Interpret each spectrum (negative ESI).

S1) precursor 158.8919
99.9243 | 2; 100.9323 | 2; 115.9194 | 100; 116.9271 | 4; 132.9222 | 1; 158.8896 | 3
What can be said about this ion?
Likely inorganic or metal-containing ion. The spectrum may be mixed. Retention 2.8 min. Energy setting: 40.

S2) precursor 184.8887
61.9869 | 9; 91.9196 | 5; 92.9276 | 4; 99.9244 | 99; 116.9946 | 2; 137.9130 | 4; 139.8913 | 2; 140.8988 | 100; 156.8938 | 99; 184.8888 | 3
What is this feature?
Likely inorganic or metal-containing ion. The spectrum may be mixed. Retention 2.8 min. Energy setting: 40.

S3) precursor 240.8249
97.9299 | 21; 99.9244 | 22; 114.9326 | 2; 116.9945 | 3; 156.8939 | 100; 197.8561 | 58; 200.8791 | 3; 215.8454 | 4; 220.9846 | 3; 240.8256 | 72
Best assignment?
Likely inorganic or metal-containing ion. The spectrum may be mixed. Retention 2.8 min. Energy setting: 40.

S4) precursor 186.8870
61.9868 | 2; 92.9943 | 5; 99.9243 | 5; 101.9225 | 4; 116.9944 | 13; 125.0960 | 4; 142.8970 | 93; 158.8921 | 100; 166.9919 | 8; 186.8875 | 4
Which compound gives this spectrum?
Likely inorganic or metal-containing ion. Retention 2.9 min. Energy setting: 40.

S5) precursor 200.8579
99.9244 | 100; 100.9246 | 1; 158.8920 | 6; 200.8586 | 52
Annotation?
Likely inorganic or metal-containing ion. Retention 2.9 min. Energy setting: 40.

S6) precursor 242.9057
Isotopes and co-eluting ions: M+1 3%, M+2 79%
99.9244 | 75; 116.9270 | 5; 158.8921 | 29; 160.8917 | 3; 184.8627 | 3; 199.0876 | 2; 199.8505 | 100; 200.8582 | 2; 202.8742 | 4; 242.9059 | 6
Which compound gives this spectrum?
Likely inorganic or metal-containing ion. Retention 2.9 min. Energy setting: 40.

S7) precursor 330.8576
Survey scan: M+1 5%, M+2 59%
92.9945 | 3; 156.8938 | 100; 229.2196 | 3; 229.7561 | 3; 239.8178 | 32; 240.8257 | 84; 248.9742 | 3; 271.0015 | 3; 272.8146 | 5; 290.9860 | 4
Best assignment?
Likely inorganic or metal-containing ion. Retention 2.9 min. Energy setting: 40.

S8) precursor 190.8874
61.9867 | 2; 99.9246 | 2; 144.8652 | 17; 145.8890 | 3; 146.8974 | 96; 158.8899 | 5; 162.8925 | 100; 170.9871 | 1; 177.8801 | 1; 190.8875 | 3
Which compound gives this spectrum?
Likely inorganic or metal-containing ion. Retention 2.9 min. Energy setting: 40.

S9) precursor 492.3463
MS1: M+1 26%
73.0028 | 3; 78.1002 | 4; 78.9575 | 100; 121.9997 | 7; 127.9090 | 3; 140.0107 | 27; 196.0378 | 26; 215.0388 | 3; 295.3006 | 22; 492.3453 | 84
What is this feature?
Best ion formula, uncertain: C25H51NO6P-. The call may need more than this one scan. Retention 3.0 min. Energy setting: 40.

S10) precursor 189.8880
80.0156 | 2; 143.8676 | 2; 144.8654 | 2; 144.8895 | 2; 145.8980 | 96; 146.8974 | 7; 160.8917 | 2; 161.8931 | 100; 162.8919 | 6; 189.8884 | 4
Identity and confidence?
Likely inorganic or metal-containing ion. Retention 3.0 min. Energy setting: 40.

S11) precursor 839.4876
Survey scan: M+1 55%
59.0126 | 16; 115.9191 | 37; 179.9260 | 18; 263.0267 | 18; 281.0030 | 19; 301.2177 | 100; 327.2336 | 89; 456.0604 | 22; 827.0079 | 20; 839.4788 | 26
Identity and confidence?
Best ion formula, uncertain: C48H72O10P-. Retention 3.1 min. Energy setting: 40.
Peaks:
- 301.2177 C20H29O2-
- 327.2336 C22H31O2-
- 456.0604 C22H17O9P-•
- 839.4788 precursor

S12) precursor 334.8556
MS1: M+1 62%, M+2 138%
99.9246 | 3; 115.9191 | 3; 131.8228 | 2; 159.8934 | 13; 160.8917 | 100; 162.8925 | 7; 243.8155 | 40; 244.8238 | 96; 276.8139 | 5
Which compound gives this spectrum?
Likely inorganic or metal-containing ion. Retention 3.1 min. Energy setting: 40.

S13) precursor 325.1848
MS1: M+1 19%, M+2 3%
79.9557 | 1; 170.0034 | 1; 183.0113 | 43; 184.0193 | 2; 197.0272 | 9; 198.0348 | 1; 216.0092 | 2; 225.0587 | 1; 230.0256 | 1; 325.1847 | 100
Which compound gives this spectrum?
[M-H]- of C18H30O3S; a weak lead is 4-dodecan-6-ylbenzenesulfonic acid, CCCCCCC(CCCCC)c1ccc(S(=O)(=O)O)cc1 or something close to it. Likely class: Benzene and substituted derivatives. Retention 3.2 min. Energy setting: 40.
Structure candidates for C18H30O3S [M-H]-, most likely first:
- 4-dodecan-3-ylbenzenesulfonic acid, CCCCCCCCCC(CC)c1ccc(S(=O)(=O)O)cc1 (30%)
- 4-dodecan-2-ylbenzenesulfonic acid, CCCCCCCCCCC(C)c1ccc(S(=O)(=O)O)cc1 (9%)
- 4-dodecan-6-ylbenzenesulfonic acid, CCCCCCC(CCCCC)c1ccc(S(=O)(=O)O)cc1 (3%)
- 4-(4,6,8-trimethylnonan-3-yl)benzenesulfonic acid, CCC(c1ccc(S(=O)(=O)O)cc1)C(C)CC(C)CC(C)C (3%)
- none of these (55%)
Peaks:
- 183.0113 C8H7O3S-
- 197.0272 C9H9O3S-
- 325.1847 precursor

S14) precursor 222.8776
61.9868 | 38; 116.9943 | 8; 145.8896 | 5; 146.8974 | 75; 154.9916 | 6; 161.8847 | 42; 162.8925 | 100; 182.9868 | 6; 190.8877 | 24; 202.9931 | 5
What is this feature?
Likely inorganic or metal-containing ion. Retention 3.2 min. Energy setting: 40.

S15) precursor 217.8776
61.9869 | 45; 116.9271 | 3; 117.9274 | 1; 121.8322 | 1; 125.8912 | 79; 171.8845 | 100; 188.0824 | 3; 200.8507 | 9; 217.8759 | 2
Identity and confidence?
Likely inorganic or metal-containing ion. Retention 3.2 min. Energy setting: 40.

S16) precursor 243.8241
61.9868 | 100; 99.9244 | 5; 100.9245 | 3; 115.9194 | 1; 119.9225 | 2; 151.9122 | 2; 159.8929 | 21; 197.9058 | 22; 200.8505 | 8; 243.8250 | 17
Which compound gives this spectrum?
Likely inorganic or metal-containing ion. The spectrum may be mixed. Retention 3.2 min. Energy setting: 40.

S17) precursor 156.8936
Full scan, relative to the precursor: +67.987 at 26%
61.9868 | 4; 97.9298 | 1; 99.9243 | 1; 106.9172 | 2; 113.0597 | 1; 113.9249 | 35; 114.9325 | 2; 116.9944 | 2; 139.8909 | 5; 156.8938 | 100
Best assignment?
Likely inorganic or metal-containing ion. Retention 3.3 min. Energy setting: 40.

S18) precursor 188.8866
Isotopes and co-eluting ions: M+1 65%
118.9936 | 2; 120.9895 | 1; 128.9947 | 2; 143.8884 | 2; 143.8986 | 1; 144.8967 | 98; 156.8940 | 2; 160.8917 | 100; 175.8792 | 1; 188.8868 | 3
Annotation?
Likely inorganic or metal-containing ion. Retention 3.3 min. Energy setting: 40.

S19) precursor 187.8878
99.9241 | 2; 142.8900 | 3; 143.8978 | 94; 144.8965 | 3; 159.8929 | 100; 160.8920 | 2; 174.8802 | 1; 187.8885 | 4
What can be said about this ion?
Likely inorganic or metal-containing ion. Retention 3.3 min. Energy setting: 40.

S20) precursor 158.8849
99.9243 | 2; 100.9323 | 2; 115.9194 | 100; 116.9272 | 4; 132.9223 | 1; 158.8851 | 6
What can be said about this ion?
Likely inorganic or metal-containing ion. The spectrum may be mixed. Retention 3.4 min. Energy setting: 40.

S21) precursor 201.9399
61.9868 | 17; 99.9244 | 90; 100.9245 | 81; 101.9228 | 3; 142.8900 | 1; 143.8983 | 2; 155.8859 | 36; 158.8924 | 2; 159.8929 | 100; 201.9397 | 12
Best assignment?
Likely inorganic or metal-containing ion. The spectrum may be mixed. Retention 3.4 min. Energy setting: 40.

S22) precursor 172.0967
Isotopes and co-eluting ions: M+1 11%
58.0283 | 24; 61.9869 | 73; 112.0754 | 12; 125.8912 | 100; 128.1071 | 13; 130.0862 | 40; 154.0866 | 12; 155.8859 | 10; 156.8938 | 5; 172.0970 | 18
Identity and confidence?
Best ion formula, uncertain: C8H14NO3-. Some main peaks are unassigned, so the spectrum may be mixed. Retention 3.4 min. Energy setting: 40.

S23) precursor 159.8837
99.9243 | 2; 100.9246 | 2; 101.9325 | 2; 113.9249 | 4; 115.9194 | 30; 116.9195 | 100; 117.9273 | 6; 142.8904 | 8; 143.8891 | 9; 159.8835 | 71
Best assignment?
Likely inorganic or metal-containing ion. The spectrum may be mixed. Retention 3.4 min. Energy setting: 40.

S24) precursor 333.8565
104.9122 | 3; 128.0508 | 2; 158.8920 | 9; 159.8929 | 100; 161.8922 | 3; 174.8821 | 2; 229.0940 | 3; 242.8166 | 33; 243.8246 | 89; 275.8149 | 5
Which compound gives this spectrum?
Likely inorganic or metal-containing ion. Retention 3.4 min. Energy setting: 40.

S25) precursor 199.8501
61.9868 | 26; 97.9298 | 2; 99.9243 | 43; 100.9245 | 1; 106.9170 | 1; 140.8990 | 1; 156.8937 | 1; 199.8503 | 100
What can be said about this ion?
Likely inorganic or metal-containing ion. Retention 3.5 min. Energy setting: 40.

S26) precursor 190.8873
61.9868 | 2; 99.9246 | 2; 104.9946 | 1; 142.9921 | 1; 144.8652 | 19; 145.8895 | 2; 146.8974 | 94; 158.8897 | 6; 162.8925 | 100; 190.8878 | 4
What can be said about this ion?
Likely inorganic or metal-containing ion. Retention 3.5 min. Energy setting: 40.

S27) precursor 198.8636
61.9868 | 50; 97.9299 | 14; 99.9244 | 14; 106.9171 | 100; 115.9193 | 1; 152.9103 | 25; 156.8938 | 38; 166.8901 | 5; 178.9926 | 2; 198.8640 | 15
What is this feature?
Likely inorganic or metal-containing ion. The spectrum may be mixed. Retention 3.5 min. Energy setting: 40.

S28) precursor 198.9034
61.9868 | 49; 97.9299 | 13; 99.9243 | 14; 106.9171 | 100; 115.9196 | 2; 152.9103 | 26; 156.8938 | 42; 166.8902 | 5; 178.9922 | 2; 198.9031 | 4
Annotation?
Likely inorganic or metal-containing ion. Retention 3.5 min. Energy setting: 40.

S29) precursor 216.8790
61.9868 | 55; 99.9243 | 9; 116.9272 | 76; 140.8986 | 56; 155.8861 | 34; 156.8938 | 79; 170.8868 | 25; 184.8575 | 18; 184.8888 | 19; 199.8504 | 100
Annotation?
Likely inorganic or metal-containing ion. The spectrum may be mixed. Retention 3.5 min. Energy setting: 40.

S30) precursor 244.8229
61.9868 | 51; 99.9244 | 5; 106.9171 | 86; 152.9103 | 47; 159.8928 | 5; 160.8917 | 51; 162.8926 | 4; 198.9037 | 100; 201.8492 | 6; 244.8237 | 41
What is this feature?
Likely inorganic or metal-containing ion. The spectrum may be mixed. Retention 3.6 min. Energy setting: 40.

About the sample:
Organism or sample type: Mus musculus
Acquired on: Thermo Q Exactive Plus Orbitrap
Preparation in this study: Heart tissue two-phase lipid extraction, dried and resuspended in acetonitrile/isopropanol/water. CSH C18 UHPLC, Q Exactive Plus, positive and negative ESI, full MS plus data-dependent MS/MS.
Sample metadata: material: heart; time: 8 weeks post-surgery; treatment: sham surgery (control); genotype: Fgf21 floxed control (wild type); method: negative ion mode, reversed phase C18
Dataset: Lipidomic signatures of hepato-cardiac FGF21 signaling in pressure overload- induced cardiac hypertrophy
